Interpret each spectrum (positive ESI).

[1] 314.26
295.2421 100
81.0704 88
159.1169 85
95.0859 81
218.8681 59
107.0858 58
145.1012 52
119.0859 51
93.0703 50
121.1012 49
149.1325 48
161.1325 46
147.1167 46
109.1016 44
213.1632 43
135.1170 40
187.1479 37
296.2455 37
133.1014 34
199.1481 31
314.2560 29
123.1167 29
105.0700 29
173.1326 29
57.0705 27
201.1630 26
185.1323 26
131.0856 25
By mass alone: 173.1326 C13H17+, 161.1325 C12H17+, 159.1169 C12H15+, 149.1325 C11H17+, 147.1167 C11H15+, 145.1012 C11H13+, 135.1170 C10H15+, 133.1014 C10H13+, 131.0856 C10H11+, 123.1167 C9H15+, 119.0859 C9H11+, 109.1016 C8H13+, 107.0858 C8H11+, 105.0700 C8H9+, 95.0859 C7H11+, 93.0703 C7H9+, 81.0704 C6H9+. No confident formula. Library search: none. RT = 6.3 min

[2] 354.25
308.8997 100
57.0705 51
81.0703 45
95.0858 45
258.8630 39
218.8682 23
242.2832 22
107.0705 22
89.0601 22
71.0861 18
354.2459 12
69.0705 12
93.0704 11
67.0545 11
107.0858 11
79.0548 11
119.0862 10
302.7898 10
By mass alone: 119.0862 C9H11+, 107.0858 C8H11+, 107.0705 C4H11O3+, 95.0858 C7H11+, 93.0704 C7H9+, 89.0601 C4H9O2+, 81.0703 C6H9+, 79.0548 C6H7+, 71.0861 C5H11+, 67.0545 C5H7+. No confident formula. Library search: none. RT = 6.3 min

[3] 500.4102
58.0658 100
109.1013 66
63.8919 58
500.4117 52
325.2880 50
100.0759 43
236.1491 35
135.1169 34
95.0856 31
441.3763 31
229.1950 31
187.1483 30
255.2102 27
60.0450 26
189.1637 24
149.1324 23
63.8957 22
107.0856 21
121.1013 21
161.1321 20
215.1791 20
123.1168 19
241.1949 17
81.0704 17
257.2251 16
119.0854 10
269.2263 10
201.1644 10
By mass alone: 149.1324 C11H17+, 135.1169 C10H15+, 123.1168 C9H15+, 119.0854 C9H11+, 109.1013 C8H13+, 107.0856 C8H11+, 100.0759 C5H10NO+, 95.0856 C7H11+, 81.0704 C6H9+. No confident formula. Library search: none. RT = 6.5 min

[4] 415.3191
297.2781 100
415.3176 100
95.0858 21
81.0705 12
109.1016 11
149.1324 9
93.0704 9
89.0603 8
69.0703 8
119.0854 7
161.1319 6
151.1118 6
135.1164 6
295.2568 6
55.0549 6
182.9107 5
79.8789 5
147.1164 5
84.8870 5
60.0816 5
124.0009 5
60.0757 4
By mass alone: 151.1118 C10H15O+, 149.1324 C11H17+, 119.0854 C9H11+, 109.1016 C8H13+, 95.0858 C7H11+, 93.0704 C7H9+, 89.0603 C4H9O2+, 81.0705 C6H9+, 69.0703 C5H9+. No confident formula. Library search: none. RT = 6.1 min

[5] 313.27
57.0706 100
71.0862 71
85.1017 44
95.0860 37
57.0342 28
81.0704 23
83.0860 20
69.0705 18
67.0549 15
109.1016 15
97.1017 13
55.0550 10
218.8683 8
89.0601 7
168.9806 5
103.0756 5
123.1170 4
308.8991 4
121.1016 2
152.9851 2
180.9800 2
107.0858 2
By mass alone: 109.1016 C8H13+, 97.1017 C7H13+, 95.0860 C7H11+, 89.0601 C4H9O2+, 85.1017 C6H13+, 83.0860 C6H11+, 81.0704 C6H9+. No confident formula. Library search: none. RT = 6.5 min

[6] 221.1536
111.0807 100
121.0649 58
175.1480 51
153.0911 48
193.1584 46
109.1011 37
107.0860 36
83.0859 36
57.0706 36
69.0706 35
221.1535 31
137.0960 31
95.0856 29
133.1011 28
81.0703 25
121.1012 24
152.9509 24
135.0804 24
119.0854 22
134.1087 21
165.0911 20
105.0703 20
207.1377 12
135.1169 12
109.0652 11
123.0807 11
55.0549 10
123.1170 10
Possibly a dimer of the ion at 111.0807. By mass alone: 137.0960 C9H13O+, 135.1169 C10H15+, 135.0804 C9H11O+, 133.1011 C10H13+, 123.1170 C9H15+, 123.0807 C8H11O+, 121.0649 C8H9O+, 119.0854 C9H11+, 111.0807 C7H11O+, 109.1011 C8H13+, 109.0652 C7H9O+, 107.0860 C8H11+, 105.0703 C8H9+, 95.0856 C7H11+, 83.0859 C6H11+, 81.0703 C6H9+. No confident formula. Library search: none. RT = 6.4 min

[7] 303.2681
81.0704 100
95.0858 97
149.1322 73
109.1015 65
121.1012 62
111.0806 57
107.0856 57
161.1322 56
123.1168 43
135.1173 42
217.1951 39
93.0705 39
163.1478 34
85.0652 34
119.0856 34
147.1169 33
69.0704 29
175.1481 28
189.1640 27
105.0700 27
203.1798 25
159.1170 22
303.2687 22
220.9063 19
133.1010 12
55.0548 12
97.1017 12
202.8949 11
By mass alone: 159.1170 C12H15+, 147.1169 C11H15+, 135.1173 C10H15+, 133.1010 C10H13+, 123.1168 C9H15+, 119.0856 C9H11+, 111.0806 C7H11O+, 109.1015 C8H13+, 107.0856 C8H11+, 105.0700 C8H9+, 97.1017 C7H13+, 95.0858 C7H11+, 93.0705 C7H9+, 85.0652 C5H9O+, 81.0704 C6H9+, 69.0704 C5H9+. No confident formula. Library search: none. RT = 5.9 min

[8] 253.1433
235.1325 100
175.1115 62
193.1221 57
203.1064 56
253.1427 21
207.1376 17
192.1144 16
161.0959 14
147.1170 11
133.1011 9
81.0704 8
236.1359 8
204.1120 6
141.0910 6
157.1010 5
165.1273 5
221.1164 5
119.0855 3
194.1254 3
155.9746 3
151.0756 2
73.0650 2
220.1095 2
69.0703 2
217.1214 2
By mass alone: 147.1170 C11H15+, 141.0910 C8H13O2+, 133.1011 C10H13+, 81.0704 C6H9+. No confident formula. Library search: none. RT = 5.8 min

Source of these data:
Species: Euphorbiaceae
Mass spectrometer: Q-Exactive Plus
Preparation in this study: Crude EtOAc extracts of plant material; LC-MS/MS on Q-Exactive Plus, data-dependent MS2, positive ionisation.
Method: Q-Exactive Plus, ddMS2, positive mode
Setting: New Caledonia
Material: plant crude extract
Extract: ethyl acetate
Study: New Caledonian Euphorbiaceae part2
